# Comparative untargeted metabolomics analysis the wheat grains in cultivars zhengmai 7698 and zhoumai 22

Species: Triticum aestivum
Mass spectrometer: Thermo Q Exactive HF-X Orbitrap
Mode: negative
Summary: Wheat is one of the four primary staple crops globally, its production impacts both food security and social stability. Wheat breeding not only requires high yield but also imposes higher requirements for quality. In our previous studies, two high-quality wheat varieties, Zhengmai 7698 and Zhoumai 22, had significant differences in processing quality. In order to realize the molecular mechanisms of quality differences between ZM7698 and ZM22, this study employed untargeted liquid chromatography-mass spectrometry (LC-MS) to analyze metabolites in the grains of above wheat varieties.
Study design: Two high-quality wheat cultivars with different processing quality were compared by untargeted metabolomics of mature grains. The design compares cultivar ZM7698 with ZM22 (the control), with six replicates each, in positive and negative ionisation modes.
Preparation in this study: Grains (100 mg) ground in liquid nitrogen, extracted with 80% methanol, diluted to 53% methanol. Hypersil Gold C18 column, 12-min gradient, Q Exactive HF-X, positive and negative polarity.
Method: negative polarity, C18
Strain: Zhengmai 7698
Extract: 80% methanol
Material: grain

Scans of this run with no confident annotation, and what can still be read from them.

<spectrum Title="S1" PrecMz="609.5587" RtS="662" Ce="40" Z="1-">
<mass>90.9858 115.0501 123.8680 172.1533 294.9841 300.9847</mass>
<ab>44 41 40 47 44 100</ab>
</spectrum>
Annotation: Likely inorganic or metal-containing ion. Estimated probability 0.65. The spectrum may be mixed.

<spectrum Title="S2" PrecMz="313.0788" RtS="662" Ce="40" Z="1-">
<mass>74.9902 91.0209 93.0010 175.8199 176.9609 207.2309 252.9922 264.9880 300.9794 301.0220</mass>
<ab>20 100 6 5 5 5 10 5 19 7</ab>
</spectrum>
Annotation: Ranked ion formulas (unconfirmed): C11H21O6S2-, score 0.31. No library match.

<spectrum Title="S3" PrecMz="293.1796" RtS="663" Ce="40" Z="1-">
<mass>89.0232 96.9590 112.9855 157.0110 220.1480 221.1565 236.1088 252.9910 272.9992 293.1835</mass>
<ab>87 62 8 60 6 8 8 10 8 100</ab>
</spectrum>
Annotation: Ranked ion formulas (unconfirmed): C14H29O4S-, score 0.64. If right, neutral C14H30O4S, [M-H]-. Under C14H29O4S-: fragment formulas: 221.1565 C11H25O2S-, 96.9590 HO4S-, 89.0232 C3H5O3-. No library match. The spectrum may be mixed.

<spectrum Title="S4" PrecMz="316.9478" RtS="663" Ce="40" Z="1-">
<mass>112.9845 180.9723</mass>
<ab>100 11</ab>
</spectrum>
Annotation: Reads as salt cluster ion (C5HO6F6Na2-). Estimated probability 0.95.

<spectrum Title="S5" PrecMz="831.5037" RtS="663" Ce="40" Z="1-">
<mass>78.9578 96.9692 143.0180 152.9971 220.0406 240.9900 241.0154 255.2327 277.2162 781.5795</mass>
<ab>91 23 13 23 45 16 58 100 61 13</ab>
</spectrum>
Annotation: Tentative composition C43H76O13P-. This scan alone may not settle the call.

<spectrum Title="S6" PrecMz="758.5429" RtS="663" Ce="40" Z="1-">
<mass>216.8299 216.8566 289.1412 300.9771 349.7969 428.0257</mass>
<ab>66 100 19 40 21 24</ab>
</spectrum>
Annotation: Tentative composition C41H76NO11-. Another ion of the same compound would help confirm this. Much of the strong signal is not assigned to this ion.

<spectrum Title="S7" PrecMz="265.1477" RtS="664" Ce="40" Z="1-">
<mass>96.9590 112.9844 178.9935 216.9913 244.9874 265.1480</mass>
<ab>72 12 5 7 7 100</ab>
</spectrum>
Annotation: Ranked ion formulas (unconfirmed): C12H25O4S-, score 0.28. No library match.

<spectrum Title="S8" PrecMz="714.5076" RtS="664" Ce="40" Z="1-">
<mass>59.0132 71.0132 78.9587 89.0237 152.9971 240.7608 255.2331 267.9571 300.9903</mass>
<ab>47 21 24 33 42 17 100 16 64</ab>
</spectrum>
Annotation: C39H73NO8P-; most likely C39H74NO8P as [M-H]-. No structure assigned. The spectrum may be mixed.

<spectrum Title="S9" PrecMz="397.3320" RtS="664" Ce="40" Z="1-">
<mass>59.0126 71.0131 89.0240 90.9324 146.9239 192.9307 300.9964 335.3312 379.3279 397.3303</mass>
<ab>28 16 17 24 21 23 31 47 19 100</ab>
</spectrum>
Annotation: C24H45O4-; most likely C24H46O4 as [M-H]-. No structure assigned. The spectrum may be mixed.

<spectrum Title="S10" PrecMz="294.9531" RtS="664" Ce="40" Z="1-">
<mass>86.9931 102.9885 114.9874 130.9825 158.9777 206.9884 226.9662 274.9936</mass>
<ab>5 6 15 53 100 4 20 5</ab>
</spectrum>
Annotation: Likely inorganic or metal-containing ion. Estimated probability 0.80. The spectrum may be mixed.

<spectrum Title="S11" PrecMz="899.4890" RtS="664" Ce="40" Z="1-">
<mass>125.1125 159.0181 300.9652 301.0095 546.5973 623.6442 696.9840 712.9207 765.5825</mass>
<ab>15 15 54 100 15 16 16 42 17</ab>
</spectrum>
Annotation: Tentative composition C44H77NaO15P-. Another ion of the same compound would help confirm this. Estimated probability 0.50.
Peak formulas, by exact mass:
- 159.0181: C4H9NaO3P-

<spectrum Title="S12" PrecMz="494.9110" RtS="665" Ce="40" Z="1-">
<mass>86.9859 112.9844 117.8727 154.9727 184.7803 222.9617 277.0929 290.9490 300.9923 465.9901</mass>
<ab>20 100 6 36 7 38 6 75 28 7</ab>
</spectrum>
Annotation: Likely inorganic or metal-containing ion. Estimated probability 0.80.

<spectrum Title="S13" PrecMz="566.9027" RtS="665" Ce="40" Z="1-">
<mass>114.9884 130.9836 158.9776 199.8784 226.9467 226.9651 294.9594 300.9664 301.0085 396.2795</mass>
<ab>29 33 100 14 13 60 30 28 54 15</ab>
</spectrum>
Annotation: Likely inorganic or metal-containing ion. Estimated probability 0.80.

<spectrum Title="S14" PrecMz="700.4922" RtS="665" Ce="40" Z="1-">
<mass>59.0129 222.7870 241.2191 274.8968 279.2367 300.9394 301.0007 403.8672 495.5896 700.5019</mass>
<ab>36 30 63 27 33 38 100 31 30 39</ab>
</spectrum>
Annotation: Tentative composition C38H71NO8P-. The spectrum may be mixed.

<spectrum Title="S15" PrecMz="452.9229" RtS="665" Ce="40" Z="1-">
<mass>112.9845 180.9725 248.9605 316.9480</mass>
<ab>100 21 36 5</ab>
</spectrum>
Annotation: Likely inorganic or metal-containing ion. Estimated probability 0.80.

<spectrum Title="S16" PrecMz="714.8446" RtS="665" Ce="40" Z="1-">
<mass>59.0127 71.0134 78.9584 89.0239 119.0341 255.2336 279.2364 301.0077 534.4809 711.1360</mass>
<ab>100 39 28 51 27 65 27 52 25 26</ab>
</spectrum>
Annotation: No formula scored well. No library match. The spectrum may be mixed.

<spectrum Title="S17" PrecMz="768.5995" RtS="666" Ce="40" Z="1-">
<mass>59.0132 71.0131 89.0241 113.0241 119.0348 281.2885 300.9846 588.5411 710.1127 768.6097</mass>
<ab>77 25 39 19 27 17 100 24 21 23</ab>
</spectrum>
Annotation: Composition C44H82NO9-; not identified further. Estimated probability 0.91.
Peak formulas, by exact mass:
- 119.0348: C4H7O4-
- 113.0241: C5H5O3-
- 89.0241: C3H5O3-
- 71.0131: C3H3O2-
- 59.0132: C2H3O2-

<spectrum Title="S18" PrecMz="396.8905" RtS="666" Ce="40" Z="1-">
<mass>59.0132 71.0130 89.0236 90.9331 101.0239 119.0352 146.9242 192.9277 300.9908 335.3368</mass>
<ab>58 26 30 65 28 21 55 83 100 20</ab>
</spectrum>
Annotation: No formula scored well. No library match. The spectrum may be mixed.

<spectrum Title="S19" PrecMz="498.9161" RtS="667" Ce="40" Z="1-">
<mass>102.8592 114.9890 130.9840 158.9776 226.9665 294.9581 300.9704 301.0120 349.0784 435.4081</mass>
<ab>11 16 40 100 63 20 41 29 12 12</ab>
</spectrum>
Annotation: Likely inorganic or metal-containing ion. Estimated probability 0.80.

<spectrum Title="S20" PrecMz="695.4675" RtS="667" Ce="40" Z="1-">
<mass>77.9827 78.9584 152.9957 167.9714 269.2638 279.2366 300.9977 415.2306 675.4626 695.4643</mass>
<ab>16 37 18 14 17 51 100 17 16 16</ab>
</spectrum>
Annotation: Composition C39H68O8P-; not identified further.

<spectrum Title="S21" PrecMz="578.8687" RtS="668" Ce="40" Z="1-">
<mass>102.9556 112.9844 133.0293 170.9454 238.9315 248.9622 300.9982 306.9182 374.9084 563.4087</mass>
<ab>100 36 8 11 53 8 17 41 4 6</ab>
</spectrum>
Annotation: Likely inorganic or metal-containing ion. Estimated probability 0.80.

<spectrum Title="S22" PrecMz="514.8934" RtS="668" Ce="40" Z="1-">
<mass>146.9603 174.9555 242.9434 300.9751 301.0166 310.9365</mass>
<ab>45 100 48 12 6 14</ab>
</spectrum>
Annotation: Likely inorganic or metal-containing ion. This scan alone may not settle the call. Estimated probability 0.78.

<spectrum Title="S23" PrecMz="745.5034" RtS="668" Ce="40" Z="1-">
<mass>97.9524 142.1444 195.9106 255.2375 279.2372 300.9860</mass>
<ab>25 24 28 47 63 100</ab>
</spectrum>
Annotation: Composition C40H74O10P-; not identified further. This scan alone may not settle the call. Much of the strong signal is not assigned to this ion.

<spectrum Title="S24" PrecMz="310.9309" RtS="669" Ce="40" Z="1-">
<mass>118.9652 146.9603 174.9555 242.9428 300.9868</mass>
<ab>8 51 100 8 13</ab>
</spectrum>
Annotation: Likely inorganic or metal-containing ion. Estimated probability 0.80.

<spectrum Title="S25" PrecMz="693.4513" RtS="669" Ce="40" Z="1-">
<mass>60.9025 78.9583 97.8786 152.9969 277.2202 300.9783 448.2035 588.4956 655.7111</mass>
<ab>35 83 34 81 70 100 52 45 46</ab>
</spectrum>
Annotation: Tentative composition C39H66O8P-. This scan alone may not settle the call. Much of the strong signal is not assigned to this ion.

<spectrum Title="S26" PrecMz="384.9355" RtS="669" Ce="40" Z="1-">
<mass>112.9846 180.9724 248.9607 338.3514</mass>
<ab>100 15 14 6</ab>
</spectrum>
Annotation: Reads as salt cluster ion (C6O6F9Na2-). Estimated probability 0.96.

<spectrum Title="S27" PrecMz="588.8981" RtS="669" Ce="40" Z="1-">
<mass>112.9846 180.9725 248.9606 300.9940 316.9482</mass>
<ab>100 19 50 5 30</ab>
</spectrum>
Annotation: Likely inorganic or metal-containing ion. Estimated probability 0.80.

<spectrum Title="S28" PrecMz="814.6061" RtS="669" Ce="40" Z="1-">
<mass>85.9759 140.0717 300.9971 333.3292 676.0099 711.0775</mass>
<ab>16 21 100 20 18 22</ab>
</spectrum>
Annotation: Tentative composition C45H84NO11-.

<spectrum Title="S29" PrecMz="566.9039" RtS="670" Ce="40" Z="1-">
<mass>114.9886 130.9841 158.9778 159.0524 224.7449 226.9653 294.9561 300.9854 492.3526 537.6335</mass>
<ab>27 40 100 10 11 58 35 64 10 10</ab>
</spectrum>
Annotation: Likely inorganic or metal-containing ion. Estimated probability 0.80.

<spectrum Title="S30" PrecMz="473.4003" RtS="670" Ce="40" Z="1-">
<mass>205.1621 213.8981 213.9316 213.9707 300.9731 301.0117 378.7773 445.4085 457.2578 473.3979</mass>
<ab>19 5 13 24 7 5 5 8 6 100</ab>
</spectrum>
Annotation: Tentative composition C31H53O3-. This scan alone may not settle the call. The spectrum may be mixed.

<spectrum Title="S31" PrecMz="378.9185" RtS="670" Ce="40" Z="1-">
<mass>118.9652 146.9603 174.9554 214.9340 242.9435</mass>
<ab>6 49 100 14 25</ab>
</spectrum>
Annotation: Likely inorganic or metal-containing ion. Estimated probability 0.80.

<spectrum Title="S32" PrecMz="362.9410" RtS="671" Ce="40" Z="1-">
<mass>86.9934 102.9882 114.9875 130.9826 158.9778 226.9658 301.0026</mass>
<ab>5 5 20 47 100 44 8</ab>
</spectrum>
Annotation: Likely inorganic or metal-containing ion. Estimated probability 0.80.

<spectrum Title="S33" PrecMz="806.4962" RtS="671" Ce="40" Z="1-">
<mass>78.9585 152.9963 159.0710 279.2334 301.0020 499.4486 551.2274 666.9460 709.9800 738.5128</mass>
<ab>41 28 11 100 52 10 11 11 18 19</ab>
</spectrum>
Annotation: Composition C42H74NNaO10P-; not identified further. Another ion of the same compound would help confirm this.

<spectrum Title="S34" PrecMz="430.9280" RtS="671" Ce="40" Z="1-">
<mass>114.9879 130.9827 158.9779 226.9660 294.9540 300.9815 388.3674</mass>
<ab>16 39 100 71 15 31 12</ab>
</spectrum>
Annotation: Likely inorganic or metal-containing ion. Estimated probability 0.80. The spectrum may be mixed.
